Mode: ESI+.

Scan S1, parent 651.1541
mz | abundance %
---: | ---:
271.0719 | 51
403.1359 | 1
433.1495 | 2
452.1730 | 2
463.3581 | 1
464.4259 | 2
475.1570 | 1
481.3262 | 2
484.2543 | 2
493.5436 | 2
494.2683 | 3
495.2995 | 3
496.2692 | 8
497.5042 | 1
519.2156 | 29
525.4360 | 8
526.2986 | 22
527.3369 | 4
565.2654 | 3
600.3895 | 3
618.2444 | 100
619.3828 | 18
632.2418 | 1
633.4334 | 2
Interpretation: Composition C29H31O17+; not identified further. A better scan would help confirm this. Much of the strong signal is not assigned to this ion. RT = 59.3 min Energy setting: 35.

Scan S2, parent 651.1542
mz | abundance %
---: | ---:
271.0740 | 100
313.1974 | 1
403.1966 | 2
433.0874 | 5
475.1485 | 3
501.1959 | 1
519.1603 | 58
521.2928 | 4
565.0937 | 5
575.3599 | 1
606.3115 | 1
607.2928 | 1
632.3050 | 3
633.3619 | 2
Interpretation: Composition C29H31O17+; not identified further. A better scan would help confirm this. RT = 57.6 min Energy setting: 35.

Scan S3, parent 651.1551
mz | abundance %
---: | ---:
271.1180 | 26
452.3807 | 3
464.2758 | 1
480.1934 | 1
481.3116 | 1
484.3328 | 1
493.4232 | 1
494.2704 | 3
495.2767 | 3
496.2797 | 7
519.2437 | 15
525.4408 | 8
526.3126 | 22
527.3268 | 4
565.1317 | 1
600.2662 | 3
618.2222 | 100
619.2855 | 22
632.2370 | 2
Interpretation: Composition C29H31O17+; not identified further. A better scan would help confirm this. Much of the strong signal is not assigned to this ion. RT = 59.2 min Energy setting: 35.

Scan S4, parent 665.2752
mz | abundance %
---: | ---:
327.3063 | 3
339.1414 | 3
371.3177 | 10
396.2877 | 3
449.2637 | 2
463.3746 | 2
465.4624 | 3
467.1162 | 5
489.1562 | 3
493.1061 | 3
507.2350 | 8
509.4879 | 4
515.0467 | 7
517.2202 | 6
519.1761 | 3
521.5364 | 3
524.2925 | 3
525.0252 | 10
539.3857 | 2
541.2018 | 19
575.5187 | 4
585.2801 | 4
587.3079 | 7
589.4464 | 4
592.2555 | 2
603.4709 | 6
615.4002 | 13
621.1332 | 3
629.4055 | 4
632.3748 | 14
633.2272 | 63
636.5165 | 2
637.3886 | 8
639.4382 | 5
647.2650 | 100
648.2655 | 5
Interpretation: Losses from the precursor: H2O to 647.2650. Candidate ion formulas, none certain: C28H45N2O16+ (score 0.73, explains 53%). If C28H45N2O16+: fragments: 647.2650 C28H43N2O15+, 517.2202 C26H33N2O9+, 507.2350 C25H35N2O9+, 467.1162 C16H23N2O14+. RT = 55.6 min Energy setting: 35.

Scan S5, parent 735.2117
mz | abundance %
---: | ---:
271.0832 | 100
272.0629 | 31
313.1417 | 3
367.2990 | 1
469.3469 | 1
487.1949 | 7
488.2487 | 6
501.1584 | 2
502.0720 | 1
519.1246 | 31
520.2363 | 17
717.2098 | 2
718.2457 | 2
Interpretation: Candidate ion formulas, none certain: C28H40N4O17P+ (score 0.16, explains 90%). RT = 58.9 min Energy setting: 35.

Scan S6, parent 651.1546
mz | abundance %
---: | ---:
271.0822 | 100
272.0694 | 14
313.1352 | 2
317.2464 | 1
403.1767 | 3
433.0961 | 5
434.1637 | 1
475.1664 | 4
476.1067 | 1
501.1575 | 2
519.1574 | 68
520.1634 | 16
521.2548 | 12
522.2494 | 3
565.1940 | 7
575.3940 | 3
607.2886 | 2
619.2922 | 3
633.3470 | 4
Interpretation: Composition C29H31O17+; not identified further. A better scan would help confirm this. RT = 59.5 min Energy setting: 35.

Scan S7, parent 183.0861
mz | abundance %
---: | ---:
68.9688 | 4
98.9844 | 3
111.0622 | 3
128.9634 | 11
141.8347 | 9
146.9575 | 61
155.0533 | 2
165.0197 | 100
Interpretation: Ion formula probably C6H15O6+. Much of the strong signal is not assigned to this ion. RT = 57.7 min Energy setting: 35.

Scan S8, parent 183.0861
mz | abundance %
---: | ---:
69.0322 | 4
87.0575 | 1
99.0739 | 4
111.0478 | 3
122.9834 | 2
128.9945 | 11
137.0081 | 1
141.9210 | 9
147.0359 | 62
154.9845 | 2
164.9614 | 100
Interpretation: Ion formula probably C6H15O6+. A better scan would help confirm this. Much of the strong signal is not assigned to this ion. RT = 58.4 min Energy setting: 35.

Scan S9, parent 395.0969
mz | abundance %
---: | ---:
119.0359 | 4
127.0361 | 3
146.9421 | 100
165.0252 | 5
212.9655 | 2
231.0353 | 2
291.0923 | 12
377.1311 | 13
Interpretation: Candidate ion formulas, none certain: C22H20ClN2OS+ (score 0.09, explains 74%). RT = 55.0 min Energy setting: 35.

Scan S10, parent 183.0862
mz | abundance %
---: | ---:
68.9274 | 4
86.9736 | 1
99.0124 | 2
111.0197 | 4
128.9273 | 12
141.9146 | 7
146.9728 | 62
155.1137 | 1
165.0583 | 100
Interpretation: Ion formula probably C6H15O6+. A better scan would help confirm this. Much of the strong signal is not assigned to this ion. RT = 59.9 min Energy setting: 35.

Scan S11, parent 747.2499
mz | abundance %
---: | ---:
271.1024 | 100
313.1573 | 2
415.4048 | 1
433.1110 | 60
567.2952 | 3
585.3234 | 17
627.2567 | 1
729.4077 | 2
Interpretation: Candidate ion formulas, none certain: C28H49N2O17P2+ (score 0.22, explains 91%). RT = 55.3 min Energy setting: 35.

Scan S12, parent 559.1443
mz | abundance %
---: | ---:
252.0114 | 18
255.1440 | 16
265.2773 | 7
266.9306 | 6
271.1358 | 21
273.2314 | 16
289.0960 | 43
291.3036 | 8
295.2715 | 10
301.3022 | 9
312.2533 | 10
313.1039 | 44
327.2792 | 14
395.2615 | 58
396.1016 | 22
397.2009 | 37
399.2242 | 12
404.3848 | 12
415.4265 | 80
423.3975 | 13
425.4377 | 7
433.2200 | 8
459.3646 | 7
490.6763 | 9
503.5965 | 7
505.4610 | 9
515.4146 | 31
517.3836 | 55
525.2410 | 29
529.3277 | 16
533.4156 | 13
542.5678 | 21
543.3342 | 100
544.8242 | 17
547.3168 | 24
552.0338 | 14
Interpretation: Ion formula probably C27H27O13+. Much of the strong signal is not assigned to this ion. RT = 55.1 min Energy setting: 35.

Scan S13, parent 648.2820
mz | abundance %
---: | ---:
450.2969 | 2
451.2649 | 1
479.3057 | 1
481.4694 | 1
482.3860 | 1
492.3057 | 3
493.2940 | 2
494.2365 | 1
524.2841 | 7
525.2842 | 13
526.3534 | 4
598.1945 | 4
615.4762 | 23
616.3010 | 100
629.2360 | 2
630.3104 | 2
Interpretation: No confident match or formula. RT = 59.9 min Energy setting: 35.

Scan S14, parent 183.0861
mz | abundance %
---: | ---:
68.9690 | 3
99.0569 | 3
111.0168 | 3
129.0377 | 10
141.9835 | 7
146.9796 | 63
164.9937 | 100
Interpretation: Ion formula probably C6H15O6+. A better scan would help confirm this. Much of the strong signal is not assigned to this ion. RT = 59.8 min Energy setting: 35.

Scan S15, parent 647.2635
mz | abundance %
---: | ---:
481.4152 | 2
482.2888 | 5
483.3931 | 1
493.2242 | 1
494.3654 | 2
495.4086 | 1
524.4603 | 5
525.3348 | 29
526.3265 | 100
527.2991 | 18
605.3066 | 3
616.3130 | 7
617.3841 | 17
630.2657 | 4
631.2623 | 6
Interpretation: Candidate ion formulas, none certain: C35H44N4O2PS2+ (score 0.14, explains 53%). RT = 59.6 min Energy setting: 35.

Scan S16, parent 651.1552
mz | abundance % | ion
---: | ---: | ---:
271.0659 | 100 | C8H15O10+
313.0374 | 1 | 
403.2598 | 2 | 
433.1872 | 6 | 
475.2902 | 3 | 
501.2145 | 1 | 
519.1562 | 62 | 
527.0052 | 1 | 
565.1475 | 6 | 
633.2649 | 2 | 
Interpretation: Composition C29H31O17+; not identified further. A better scan would help confirm this. (p = 0.98). RT = 54.9 min Energy setting: 35.

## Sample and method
Listed for the study as a whole: Petroselinum crispum, blank sample
Acquired on: LTQ-FT (Thermo Fisher Scientific)
This injection: treatment: cultivation shelf grown, 15N labeled; organism: Petroselinum crispum; cultivar: Paramount
Data set: LC-MS analysis of parsley
Accession: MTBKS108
